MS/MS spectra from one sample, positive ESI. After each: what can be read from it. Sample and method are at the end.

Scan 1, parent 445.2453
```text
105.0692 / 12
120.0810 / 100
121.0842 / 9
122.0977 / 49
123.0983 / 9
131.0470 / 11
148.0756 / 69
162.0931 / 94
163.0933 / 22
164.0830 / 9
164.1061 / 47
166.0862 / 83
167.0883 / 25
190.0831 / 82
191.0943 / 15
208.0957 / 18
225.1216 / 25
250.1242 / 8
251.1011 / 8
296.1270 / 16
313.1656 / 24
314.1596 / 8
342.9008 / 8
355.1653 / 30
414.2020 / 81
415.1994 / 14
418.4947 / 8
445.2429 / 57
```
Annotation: Best ion formula, uncertain: C23H33N4O5+. Confidence 0.71. It comes off at 2.0 min.
Peak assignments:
  105.0692: C8H9+
  120.0810: C8H10N+
  131.0470: C7H5N3+•
  148.0756: C9H10NO+
  164.1061: C10H14NO+
  166.0862: C9H12NO2+
  191.0943: C11H13NO2+•
  208.0957: C9H12N4O2+•
  313.1656: C17H21N4O2+ (loss of C6H12O3)
  355.1653: C20H23N2O4+ (loss of C3H10N2O)
  414.2020: C22H28N3O5+ (loss of CH5N)
  445.2429: C23H33N4O5+ (precursor)
Candidates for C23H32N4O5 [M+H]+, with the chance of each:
  Radiosumin B, CNC1C=CC(=CC(NC(C)=O)C(=O)NC(C=C2C=CC(NC(C)=O)CC2)C(=O)O)CC1 (0.35)
  other (0.65)

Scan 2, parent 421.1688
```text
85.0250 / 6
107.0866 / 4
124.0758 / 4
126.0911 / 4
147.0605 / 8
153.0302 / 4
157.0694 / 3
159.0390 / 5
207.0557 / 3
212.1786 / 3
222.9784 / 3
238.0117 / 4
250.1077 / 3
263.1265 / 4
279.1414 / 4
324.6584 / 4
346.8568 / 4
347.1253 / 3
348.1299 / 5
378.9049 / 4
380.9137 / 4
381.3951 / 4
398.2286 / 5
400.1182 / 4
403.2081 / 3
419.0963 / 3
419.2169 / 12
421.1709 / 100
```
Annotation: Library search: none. Formula: undetermined. Low-mass fragments fit 126.0911 C7H12NO+, 124.0758 C7H10NO+. It comes off at 2.1 min.

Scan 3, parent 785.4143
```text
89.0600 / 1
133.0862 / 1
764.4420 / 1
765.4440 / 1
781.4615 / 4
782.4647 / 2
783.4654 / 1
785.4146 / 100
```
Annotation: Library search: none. Formula: undetermined. Low-mass fragments fit 89.0600 C4H9O2+. Possible markers: 89.0600 (polyethylene glycol unit). It comes off at 3.1 min.

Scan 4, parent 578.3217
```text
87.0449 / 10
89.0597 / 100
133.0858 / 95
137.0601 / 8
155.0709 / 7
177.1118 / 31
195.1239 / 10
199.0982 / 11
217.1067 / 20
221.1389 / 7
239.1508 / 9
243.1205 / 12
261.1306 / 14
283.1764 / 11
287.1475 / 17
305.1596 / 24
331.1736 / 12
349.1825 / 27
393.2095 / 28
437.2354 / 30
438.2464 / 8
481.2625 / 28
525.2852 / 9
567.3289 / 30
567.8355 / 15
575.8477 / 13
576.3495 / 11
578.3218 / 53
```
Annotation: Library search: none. Formula: undetermined. Low-mass fragments fit 137.0601 C8H9O2+, 89.0597 C4H9O2+. Possible markers: 89.0597 (polyethylene glycol unit). It comes off at 3.3 min.

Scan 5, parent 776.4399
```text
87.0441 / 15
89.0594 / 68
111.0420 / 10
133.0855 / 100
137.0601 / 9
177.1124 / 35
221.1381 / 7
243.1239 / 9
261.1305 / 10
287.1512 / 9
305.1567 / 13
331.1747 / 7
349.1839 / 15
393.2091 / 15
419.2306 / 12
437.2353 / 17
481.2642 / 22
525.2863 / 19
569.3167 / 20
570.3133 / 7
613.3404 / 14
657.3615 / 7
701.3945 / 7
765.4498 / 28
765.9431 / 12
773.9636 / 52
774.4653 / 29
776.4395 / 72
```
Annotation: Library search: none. Formula: undetermined. Low-mass fragments fit 137.0601 C8H9O2+, 89.0594 C4H9O2+, 87.0441 C4H7O2+. Possible markers: 89.0594 (polyethylene glycol unit). It comes off at 3.6 min.

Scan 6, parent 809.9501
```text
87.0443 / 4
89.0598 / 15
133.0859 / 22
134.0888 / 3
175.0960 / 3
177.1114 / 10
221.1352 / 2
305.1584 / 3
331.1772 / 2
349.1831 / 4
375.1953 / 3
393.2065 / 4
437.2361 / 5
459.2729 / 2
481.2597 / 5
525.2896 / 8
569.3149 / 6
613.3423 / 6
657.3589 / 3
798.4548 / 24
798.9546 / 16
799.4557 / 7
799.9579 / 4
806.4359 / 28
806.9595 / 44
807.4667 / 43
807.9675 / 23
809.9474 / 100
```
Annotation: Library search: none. Formula: undetermined. Low-mass fragments fit 89.0598 C4H9O2+, 87.0443 C4H7O2+. Possible markers: 89.0598 (polyethylene glycol unit). It comes off at 3.6 min.

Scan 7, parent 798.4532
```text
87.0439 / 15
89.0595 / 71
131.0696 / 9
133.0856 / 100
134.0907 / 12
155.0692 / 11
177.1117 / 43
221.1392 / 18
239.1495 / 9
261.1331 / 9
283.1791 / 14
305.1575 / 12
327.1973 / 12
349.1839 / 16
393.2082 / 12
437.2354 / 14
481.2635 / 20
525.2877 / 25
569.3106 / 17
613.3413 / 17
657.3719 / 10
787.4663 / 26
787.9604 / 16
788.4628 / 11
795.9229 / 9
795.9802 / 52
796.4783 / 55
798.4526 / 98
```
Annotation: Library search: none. Formula: undetermined. Low-mass fragments fit 89.0595 C4H9O2+, 87.0439 C4H7O2+. Possible markers: 89.0595 (polyethylene glycol unit). It comes off at 3.6 min.

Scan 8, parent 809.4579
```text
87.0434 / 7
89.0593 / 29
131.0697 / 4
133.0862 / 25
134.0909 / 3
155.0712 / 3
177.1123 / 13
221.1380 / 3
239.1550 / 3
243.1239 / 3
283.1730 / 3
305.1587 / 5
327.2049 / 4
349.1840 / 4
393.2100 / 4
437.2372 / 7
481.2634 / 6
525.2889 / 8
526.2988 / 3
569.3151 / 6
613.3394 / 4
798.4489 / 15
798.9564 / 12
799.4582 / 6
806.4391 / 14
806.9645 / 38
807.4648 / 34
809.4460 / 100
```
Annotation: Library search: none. Formula: undetermined. Low-mass fragments fit 89.0593 C4H9O2+. Possible markers: 89.0593 (polyethylene glycol unit). It comes off at 3.6 min.

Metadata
Sample origin: Homo sapiens
MS platform: maXis impact HD
Study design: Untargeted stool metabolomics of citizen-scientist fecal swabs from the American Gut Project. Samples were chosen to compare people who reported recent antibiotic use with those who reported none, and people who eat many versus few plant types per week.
Extract: 90% ethanol-water
Material: stool (fecal swab)
Method: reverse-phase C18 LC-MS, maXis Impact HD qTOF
Dataset: American Gut Phase 1 - Metabolomics
Keywords: human, stool, fecal, metabolome
